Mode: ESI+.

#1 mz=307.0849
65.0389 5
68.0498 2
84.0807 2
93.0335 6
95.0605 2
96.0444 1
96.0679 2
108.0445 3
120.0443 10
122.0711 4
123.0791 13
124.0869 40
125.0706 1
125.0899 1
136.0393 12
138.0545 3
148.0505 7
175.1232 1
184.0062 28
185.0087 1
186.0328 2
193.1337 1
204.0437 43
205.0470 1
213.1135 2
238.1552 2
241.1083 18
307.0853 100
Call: [M+H]+ of C13H14N4O3S, probably Cc1cc(C)nc(NS(=O)(=O)c2ccc(NC=O)cc2)n1. Class: Benzene and substituted derivatives. Estimated probability 0.73. RT 141 s.
Chance of each structure for C13H14N4O3S [M+H]+: Cc1cc(C)nc(NS(=O)(=O)c2ccc(NC=O)cc2)n1, p=0.73; something else, p=0.27

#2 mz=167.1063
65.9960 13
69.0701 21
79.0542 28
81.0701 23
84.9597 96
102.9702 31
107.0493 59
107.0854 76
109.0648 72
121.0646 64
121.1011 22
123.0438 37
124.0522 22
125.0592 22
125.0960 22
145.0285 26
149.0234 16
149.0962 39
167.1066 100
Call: Neutral losses: H2O to 149.0962, CH2O2 to 121.1011, C2H6O to 121.0646, C2H4O2 to 107.0854. Ion formula C10H15O2+; adduct and structure open. Estimated probability 0.99. RT 142 s.

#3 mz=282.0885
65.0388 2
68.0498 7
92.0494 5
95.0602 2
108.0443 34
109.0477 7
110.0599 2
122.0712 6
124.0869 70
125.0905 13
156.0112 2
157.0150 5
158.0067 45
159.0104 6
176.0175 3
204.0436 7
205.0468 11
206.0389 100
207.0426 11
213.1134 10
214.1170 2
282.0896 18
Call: Fragments with one fitting formula: 124.0869 C6H10N3+, 108.0443 C6H6NO+, 68.0498 C4H6N+. RT 143 s.

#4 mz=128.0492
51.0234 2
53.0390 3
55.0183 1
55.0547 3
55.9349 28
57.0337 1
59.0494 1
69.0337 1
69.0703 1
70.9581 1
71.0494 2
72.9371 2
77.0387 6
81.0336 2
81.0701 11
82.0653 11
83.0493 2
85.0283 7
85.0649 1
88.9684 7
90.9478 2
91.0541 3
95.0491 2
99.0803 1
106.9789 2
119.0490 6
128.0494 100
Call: Ion formula probably C9H6N+. This ion alone may not settle the call. RT 143 s.

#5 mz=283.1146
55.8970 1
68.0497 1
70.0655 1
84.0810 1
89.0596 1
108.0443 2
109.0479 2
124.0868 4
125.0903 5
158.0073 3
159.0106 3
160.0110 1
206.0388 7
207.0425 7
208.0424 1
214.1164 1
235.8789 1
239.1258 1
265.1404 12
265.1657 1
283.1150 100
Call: Ion formula probably C12H20NaO6+. This scan alone may not settle the call. RT 145 s.

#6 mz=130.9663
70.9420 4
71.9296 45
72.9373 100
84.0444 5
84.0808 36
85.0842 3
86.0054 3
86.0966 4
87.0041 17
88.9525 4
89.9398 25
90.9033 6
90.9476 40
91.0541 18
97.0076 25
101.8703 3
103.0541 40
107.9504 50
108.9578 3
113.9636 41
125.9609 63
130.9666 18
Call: Reads as iron adduct ion (FeC2H5NO2+). Estimated probability 0.97. RT 147 s.

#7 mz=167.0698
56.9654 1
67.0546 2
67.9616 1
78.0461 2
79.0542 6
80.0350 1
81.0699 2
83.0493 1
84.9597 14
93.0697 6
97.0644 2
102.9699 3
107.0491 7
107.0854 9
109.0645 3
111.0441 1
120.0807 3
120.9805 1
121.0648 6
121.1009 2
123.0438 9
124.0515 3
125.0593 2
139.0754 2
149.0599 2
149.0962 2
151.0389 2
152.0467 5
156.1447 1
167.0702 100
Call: Neutral losses: CO to 139.0754, CH2O2 to 121.0648, C2H4O2 to 107.0491, C2H2O3 to 93.0697. Fragments with one fitting formula: 123.0438 C7H7O2+, 121.0648 C8H9O+, 107.0854 C8H11+, 107.0491 C7H7O+, 79.0542 C6H7+. RT 147 s.

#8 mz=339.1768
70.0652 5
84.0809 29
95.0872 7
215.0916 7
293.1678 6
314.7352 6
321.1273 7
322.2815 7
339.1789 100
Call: Fragments with one fitting formula: 84.0809 C5H10N+, 70.0652 C4H8N+. Commonly read as 84.0809 (lysine or pipecolate immonium), 70.0652 (proline immonium), though other structures fit. RT 149 s.

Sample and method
Species: Homo sapiens
Acquired on: Q Exactive
Material: stool
Time: visit 2
Treatment: baseline (normal sleep)
Method: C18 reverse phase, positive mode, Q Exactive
Extract: ethanol-water (9:1)
Project: ONR Primary - Stool
Repository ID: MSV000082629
